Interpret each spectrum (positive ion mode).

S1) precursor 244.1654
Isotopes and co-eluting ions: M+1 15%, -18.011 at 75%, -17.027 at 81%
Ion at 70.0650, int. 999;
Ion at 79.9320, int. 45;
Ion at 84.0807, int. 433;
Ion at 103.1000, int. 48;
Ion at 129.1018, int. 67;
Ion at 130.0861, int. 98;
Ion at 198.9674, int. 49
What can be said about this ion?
[M+H]+ of C11H21N3O3; a weak lead is Lysylproline, NCCCCC(N)C(=O)N1CCCC1C(=O)O or something close to it. Likely class: Carboxylic acids and derivatives. (p = 0.50). Eluted at 13.7 min. CE 50.
Peak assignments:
70.0650 C4H8N+
84.0807 C5H10N+
129.1018 C6H13N2O+
130.0861 C6H12NO2+
Possible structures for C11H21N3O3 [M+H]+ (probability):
Lysylproline, NCCCCC(N)C(=O)N1CCCC1C(=O)O, p=16%
prolyllysine, NCCCCC(NC(=O)C1CCCN1)C(=O)O, p=14%
something else, p=70%

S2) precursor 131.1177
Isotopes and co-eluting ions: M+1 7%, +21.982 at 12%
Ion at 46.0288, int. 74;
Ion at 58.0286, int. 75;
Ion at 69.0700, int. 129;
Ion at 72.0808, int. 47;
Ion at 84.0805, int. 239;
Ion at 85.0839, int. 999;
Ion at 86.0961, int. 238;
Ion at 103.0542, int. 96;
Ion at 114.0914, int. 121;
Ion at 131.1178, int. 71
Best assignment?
Composition C6H15N2O+; not identified further. Some main peaks are unassigned, so the spectrum may be mixed. Eluted at 13.8 min. CE 50.

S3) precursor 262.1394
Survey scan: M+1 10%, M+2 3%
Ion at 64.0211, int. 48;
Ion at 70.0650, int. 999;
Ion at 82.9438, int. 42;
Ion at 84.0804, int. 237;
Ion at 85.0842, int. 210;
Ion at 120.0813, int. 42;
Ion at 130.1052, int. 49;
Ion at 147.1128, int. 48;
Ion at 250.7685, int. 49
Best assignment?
C10H20N3O5+; most likely C10H19N3O5 as [M+H]+. No structure assigned. (p = 0.85). Eluted at 13.8 min. CE 50.
Peak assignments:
70.0650 C4H8N+
84.0804 C5H10N+
120.0813 C8H10N+
147.1128 C6H15N2O2+
Possible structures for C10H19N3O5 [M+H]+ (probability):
N5-((S)-4-Amino-1-carboxybutyl)-glutamine, NCCCC(NC(=O)CCC(N)C(=O)O)C(=O)O, p=6%
NC(CCCNC(=O)CCC(N)C(=O)O)C(=O)O, p=4%
something else, p=90%

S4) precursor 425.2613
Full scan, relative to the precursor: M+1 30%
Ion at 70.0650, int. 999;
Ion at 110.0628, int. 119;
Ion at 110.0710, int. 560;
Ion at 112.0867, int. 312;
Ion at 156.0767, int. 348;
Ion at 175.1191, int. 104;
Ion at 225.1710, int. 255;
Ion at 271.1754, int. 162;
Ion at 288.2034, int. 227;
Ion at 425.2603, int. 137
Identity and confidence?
[M+H]+ of C18H32N8O4; a weak lead is CC(C)CC(NC(=O)C(N)CCCN=C(N)N)C(=O)NC(Cc1cnc[nH]1)C(=O)O or something close to it. (p = 0.52). Eluted at 13.7 min. CE 50.
Peak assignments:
70.0650 C4H8N+
110.0710 C5H8N3+
112.0867 C5H10N3+
156.0767 C6H10N3O2+
175.1191 C6H15N4O2+
225.1710 C11H21N4O+
271.1754 C12H23N4O3+
288.2034 C12H26N5O3+
425.2603 C18H33N8O4+ (precursor)
Possible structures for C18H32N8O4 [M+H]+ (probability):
CC(C)CC(NC(=O)C(N)CCCN=C(N)N)C(=O)NC(Cc1cnc[nH]1)C(=O)O, p=13%
CCC(C)C(NC(=O)C(N)CCCN=C(N)N)C(=O)NC(Cc1cnc[nH]1)C(=O)O, p=6%
something else, p=81%

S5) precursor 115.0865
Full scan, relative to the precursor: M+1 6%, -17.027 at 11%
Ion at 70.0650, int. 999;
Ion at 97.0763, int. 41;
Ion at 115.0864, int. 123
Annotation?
Composition C5H11N2O+; not identified further. (p = 1.00). Eluted at 13.6 min. CE 50.
Peak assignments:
70.0650 C4H8N+
97.0763 C5H9N2+
115.0864 C5H11N2O+ (precursor)
Possible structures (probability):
Ornithine, NCCCC(N)C(=O)O as [M+H-H2O]+, p=30%
prolinamide, NC(=O)C1CCCN1 as [M+H]+, p=6%
3-aminopiperidin-2-one, NC1CCCNC1=O as [M+H]+, p=3%
something else, p=61%

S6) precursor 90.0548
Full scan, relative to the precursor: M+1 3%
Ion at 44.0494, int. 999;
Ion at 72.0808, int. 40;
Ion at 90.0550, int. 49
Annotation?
C3H8NO2+; most likely C3H7NO2 as [M+H]+. No structure assigned. (p = 0.76). Eluted at 13.7 min. CE 50.
Peak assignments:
44.0494 C2H6N+
90.0550 C3H8NO2+ (precursor)
Possible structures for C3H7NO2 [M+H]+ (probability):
Alanine, CC(N)C(=O)O, p=30%
something else, p=70%

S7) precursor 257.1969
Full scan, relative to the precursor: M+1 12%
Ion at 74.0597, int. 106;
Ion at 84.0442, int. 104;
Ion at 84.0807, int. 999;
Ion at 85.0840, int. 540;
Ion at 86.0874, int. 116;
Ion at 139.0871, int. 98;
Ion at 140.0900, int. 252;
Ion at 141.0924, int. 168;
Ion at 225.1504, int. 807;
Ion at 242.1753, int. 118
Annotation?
Composition C12H25N4O2+; not identified further. A better scan would help confirm this. Some main peaks are unassigned, so the spectrum may be mixed. Eluted at 13.8 min. CE 50.

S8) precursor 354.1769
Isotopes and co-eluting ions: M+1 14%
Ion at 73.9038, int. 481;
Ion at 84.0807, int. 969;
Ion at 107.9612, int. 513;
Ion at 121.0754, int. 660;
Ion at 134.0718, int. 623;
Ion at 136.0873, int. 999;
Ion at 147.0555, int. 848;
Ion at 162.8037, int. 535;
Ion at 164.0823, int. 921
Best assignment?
C15H24N5O5+; most likely C15H23N5O5 as [M+H]+. No structure assigned. A better scan would help confirm this. (p = 0.71). Eluted at 13.7 min. CE 50.
Peak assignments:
84.0807 C5H10N+
121.0754 C7H9N2+
134.0718 C7H8N3+
136.0873 C7H10N3+
147.0555 C8H7N2O+
164.0823 C8H10N3O+

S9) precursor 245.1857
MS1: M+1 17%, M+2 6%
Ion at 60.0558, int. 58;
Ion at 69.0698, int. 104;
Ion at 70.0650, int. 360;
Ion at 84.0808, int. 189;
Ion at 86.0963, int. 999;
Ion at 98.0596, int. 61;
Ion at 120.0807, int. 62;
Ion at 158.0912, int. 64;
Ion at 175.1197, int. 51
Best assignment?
[M+H]+ of C12H24N2O3; a weak lead is H-Leu-Ile-OH, CCC(C)C(NC(=O)C(N)CC(C)C)C(=O)O or something close to it. (p = 0.56). Eluted at 13.7 min. CE 50.
Peak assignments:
69.0698 C5H9+
70.0650 C4H8N+
84.0808 C5H10N+
86.0963 C5H12N+
98.0596 C5H8NO+
120.0807 C8H10N+

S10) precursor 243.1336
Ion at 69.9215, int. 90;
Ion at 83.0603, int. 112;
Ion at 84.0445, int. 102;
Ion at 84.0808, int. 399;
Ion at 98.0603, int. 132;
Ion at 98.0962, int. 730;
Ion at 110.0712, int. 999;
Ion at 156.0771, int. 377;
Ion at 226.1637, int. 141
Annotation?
Composition C11H19N2O4+; not identified further. A better scan would help confirm this. (p = 0.97) The spectrum may be mixed. Eluted at 13.7 min. CE 50.
Peak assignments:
83.0603 C4H7N2+
84.0445 C4H6NO+
84.0808 C5H10N+
98.0603 C5H8NO+
98.0962 C6H12N+

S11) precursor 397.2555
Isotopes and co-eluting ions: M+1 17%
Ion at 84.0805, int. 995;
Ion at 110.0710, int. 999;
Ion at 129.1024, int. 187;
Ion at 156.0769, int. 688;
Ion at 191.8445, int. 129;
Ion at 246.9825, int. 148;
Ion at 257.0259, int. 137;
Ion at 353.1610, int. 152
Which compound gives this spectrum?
[M+H]+ of C18H32N6O4; a weak lead is CC(C)CC(NC(=O)C(N)CCCCN)C(=O)NC(Cc1cnc[nH]1)C(=O)O or something close to it. (p = 0.52). Eluted at 13.8 min. CE 50.
Peak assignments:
84.0805 C5H10N+
110.0710 C5H8N3+
129.1024 C6H13N2O+
156.0769 C6H10N3O2+
Possible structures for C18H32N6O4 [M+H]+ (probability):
CC(C)CC(NC(=O)C(N)CCCCN)C(=O)NC(Cc1cnc[nH]1)C(=O)O, p=7%
CCC(C)C(NC(=O)C(N)CCCCN)C(=O)NC(Cc1cnc[nH]1)C(=O)O, p=7%
something else, p=86%

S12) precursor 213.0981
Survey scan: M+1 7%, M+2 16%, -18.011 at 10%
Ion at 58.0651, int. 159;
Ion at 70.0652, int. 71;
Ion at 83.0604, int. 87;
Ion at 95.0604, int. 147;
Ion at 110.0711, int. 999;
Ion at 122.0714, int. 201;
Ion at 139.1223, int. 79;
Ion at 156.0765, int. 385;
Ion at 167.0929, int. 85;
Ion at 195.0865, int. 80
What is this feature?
[M+H]+ of C8H12N4O3; probably Gly-his, NCC(=O)NC(Cc1cnc[nH]1)C(=O)O or a near isomer. Likely class: Carboxylic acids and derivatives. (p = 0.75). Eluted at 13.7 min. CE 50.
Peak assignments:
58.0651 C3H8N+
70.0652 C4H8N+
83.0604 C4H7N2+
95.0604 C5H7N2+
110.0711 C5H8N3+
122.0714 C6H8N3+
156.0765 C6H10N3O2+
167.0929 C7H11N4O+
195.0865 C8H11N4O2+
Possible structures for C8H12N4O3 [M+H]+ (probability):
Gly-his, NCC(=O)NC(Cc1cnc[nH]1)C(=O)O, p=75%
something else, p=25%

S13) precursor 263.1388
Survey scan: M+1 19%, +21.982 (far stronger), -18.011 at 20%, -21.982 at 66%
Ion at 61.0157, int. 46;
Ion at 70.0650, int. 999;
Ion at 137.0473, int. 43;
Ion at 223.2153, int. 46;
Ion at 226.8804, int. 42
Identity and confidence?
Tentative composition C14H19N2O3+. (p = 0.71). Eluted at 13.7 min. CE 50.
Peak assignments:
70.0650 C4H8N+
Possible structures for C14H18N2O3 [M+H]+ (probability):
Prolylyphenylalanine, O=C(O)C(Cc1ccccc1)NC(=O)C1CCCN1, p=29%
something else, p=71%

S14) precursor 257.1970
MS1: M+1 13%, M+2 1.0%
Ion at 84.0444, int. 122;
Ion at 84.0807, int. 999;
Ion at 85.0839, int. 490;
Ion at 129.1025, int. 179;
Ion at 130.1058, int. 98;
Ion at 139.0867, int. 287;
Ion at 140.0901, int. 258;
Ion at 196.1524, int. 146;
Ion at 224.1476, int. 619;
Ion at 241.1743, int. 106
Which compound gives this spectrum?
Composition C12H25N4O2+; not identified further. A better scan would help confirm this. Some main peaks are unassigned, so the spectrum may be mixed. Eluted at 13.7 min. CE 50.

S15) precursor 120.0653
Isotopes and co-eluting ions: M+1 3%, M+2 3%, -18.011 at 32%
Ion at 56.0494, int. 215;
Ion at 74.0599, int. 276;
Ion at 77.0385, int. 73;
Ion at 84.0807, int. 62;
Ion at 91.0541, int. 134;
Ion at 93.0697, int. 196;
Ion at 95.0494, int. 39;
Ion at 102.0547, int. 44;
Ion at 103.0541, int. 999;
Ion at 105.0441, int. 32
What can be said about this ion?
Composition C4H10NO3+; not identified further. Eluted at 13.7 min. CE 50.

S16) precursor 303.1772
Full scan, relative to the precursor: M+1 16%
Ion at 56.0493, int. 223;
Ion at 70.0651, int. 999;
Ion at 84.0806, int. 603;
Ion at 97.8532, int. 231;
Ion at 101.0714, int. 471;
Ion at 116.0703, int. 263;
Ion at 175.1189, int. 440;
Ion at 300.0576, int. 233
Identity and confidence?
Tentative composition C11H23N6O4+. (p = 0.80). Eluted at 13.7 min. CE 50.
Peak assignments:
56.0493 C3H6N+
70.0651 C4H8N+
84.0806 C5H10N+
101.0714 C4H9N2O+
116.0703 C5H10NO2+
175.1189 C6H15N4O2+

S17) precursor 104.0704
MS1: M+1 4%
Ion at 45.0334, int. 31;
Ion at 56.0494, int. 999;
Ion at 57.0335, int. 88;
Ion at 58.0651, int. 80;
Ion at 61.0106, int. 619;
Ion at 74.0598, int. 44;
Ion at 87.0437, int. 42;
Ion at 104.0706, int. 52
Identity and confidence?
C4H10NO2+; most likely C4H9NO2 as [M+H]+. No structure assigned. (p = 0.86). Eluted at 13.7 min. CE 50.
Peak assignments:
56.0494 C3H6N+
57.0335 C3H5O+
58.0651 C3H8N+
74.0598 C3H8NO+
87.0437 C4H7O2+
104.0706 C4H10NO2+ (precursor)
Possible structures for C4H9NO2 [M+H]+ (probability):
(3-aminooxetan-3-yl)methanol, NC1(CO)COC1, p=11%
something else, p=89%

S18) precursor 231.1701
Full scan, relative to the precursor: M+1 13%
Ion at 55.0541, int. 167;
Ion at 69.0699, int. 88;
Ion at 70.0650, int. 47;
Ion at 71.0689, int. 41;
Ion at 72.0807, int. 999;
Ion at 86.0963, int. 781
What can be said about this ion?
[M+H]+ of C11H22N2O3; a weak lead is ValylIsoleucine, CCC(C)C(NC(=O)C(N)C(C)C)C(=O)O or something close to it. (p = 0.55). Eluted at 13.8 min. CE 50.
Peak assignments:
55.0541 C4H7+
69.0699 C5H9+
70.0650 C4H8N+
72.0807 C4H10N+
86.0963 C5H12N+

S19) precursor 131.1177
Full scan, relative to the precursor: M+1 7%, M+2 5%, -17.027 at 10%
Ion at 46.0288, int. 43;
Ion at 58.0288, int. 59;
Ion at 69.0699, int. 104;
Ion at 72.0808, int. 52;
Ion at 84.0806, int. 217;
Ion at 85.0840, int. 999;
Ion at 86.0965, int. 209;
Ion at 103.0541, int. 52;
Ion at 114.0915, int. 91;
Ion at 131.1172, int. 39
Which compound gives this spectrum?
Composition C6H15N2O+; not identified further. Some main peaks are unassigned, so the spectrum may be mixed. Eluted at 13.7 min. CE 50.

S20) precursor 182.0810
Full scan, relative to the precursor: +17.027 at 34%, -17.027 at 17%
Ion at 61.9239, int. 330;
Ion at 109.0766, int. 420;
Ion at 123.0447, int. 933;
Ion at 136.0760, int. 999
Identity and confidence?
C9H12NO3+; most likely C9H11NO3 as [M+H]+. No structure assigned. (p = 0.86). Eluted at 13.7 min. CE 50.
Peak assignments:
123.0447 C7H7O2+
136.0760 C8H10NO+
Possible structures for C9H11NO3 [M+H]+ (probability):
Adrenalone, CNCC(=O)c1ccc(O)c(O)c1, p=30%
3-Amino-3-(4-hydroxyphenyl)propionic acid, NC(CC(=O)O)c1ccc(O)cc1, p=10%
o-Tyrosine, NC(Cc1ccccc1O)C(=O)O, p=4%
something else, p=56%

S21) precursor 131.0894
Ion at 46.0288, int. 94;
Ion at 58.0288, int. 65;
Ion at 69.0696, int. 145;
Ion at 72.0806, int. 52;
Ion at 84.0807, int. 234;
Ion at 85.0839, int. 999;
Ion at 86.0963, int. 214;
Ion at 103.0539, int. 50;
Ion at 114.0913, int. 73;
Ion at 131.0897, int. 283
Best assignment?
Composition C6H12NO2+; not identified further. What was isolated is the M+1 isotope of that ion. The spectrum may be mixed. Eluted at 13.7 min. CE 50.

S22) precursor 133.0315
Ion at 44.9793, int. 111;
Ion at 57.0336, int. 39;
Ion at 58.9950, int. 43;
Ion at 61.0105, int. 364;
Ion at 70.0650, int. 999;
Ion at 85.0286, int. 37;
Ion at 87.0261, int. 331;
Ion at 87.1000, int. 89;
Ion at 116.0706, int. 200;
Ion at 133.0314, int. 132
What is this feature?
Mass differences fit CH2O2 to 87.0261. The spectrum may be mixed. Eluted at 13.8 min. CE 50.

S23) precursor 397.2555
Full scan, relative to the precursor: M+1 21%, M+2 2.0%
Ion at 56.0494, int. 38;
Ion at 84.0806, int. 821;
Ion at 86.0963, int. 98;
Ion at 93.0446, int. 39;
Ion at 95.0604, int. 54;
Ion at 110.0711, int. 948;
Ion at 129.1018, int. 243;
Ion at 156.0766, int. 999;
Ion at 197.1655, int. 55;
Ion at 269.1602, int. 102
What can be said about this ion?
[M+H]+ of C18H32N6O4; a weak lead is CC(C)CC(NC(=O)C(Cc1cnc[nH]1)NC(=O)C(N)CCCCN)C(=O)O or something close to it. (p = 0.53). Eluted at 13.7 min. CE 50.
Peak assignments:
84.0806 C5H10N+
86.0963 C5H12N+
95.0604 C5H7N2+
110.0711 C5H8N3+
129.1018 C6H13N2O+
156.0766 C6H10N3O2+
197.1655 C11H21N2O+
269.1602 C12H21N4O3+

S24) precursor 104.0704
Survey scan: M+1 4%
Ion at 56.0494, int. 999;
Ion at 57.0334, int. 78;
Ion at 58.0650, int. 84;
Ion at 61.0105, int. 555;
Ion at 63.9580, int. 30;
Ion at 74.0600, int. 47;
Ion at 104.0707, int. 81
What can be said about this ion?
C4H10NO2+; most likely C4H9NO2 as [M+H]+. No structure assigned. (p = 0.86). Eluted at 13.8 min. CE 50.
Peak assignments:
56.0494 C3H6N+
57.0334 C3H5O+
58.0650 C3H8N+
74.0600 C3H8NO+
104.0707 C4H10NO2+ (precursor)
Possible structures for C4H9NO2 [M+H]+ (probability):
(3-aminooxetan-3-yl)methanol, NC1(CO)COC1, p=11%
something else, p=89%

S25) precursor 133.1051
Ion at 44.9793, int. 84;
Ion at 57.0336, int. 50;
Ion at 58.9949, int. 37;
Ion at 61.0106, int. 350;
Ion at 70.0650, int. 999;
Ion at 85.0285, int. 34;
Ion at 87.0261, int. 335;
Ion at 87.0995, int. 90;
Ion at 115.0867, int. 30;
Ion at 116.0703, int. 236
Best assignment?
C6H14NO2+; most likely C6H13NO2 as [M+H]+. No structure assigned. What was isolated is the M+1 isotope of that ion. (p = 0.77) The spectrum may be mixed. Eluted at 13.7 min. CE 50.

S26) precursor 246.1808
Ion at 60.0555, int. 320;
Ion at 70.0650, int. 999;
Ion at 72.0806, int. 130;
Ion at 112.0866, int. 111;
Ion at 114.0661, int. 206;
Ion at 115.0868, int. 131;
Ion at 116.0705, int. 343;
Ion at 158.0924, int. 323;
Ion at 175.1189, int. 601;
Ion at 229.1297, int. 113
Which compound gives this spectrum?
C11H24N3O3+; most likely C11H23N3O3 as [M+H]+. No structure assigned. (p = 0.88) The spectrum may be mixed. Eluted at 13.7 min. CE 50.
Peak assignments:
70.0650 C4H8N+
72.0806 C4H10N+
112.0866 C5H10N3+
114.0661 C4H8N3O+
115.0868 C5H11N2O+
116.0705 C5H10NO2+
158.0924 C6H12N3O2+

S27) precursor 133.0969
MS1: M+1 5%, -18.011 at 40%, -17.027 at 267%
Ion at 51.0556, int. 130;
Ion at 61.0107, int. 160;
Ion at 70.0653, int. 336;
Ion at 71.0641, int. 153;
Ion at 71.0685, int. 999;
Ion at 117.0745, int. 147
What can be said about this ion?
C5H13N2O2+; most likely C5H12N2O2 as [M+H]+. No structure assigned. Some main peaks are unassigned, so the spectrum may be mixed. Eluted at 13.7 min. CE 50.

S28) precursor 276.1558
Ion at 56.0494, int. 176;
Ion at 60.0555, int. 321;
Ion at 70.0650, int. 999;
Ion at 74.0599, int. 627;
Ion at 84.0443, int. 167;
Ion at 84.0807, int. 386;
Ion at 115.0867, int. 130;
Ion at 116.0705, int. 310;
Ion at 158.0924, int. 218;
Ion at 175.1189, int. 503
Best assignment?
Tentative composition C11H22N3O5+. (p = 0.57) The spectrum may be mixed. Eluted at 13.6 min. CE 50.
Peak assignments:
56.0494 C3H6N+
70.0650 C4H8N+
74.0599 C3H8NO+
84.0443 C4H6NO+
84.0807 C5H10N+
115.0867 C5H11N2O+
116.0705 C5H10NO2+
158.0924 C6H12N3O2+

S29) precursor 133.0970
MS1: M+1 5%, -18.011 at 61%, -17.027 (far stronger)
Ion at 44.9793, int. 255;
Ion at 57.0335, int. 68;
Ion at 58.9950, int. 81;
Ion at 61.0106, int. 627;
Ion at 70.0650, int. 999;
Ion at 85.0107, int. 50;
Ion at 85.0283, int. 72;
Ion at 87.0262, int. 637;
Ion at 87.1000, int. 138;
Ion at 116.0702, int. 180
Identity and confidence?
Composition C5H13N2O2+; not identified further. A better scan would help confirm this. Some main peaks are unassigned, so the spectrum may be mixed. Eluted at 13.6 min. CE 50.

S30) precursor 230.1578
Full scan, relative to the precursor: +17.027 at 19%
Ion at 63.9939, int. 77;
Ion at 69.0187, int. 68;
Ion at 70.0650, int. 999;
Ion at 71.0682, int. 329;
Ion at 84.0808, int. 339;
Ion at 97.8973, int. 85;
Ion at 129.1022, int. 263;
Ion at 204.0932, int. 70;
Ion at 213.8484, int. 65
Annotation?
Composition C11H21N2O3+; not identified further. What was isolated is the M+1 isotope of that ion. (p = 0.94). Eluted at 13.8 min. CE 50.

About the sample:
Organism: Escherichia coli
Mass spectrometer: Thermo Orbitrap Exploris 240
This injection: strain: clinical isolate; time: 0 h; material: culture supernatant; dose: 4x MIC
Dataset: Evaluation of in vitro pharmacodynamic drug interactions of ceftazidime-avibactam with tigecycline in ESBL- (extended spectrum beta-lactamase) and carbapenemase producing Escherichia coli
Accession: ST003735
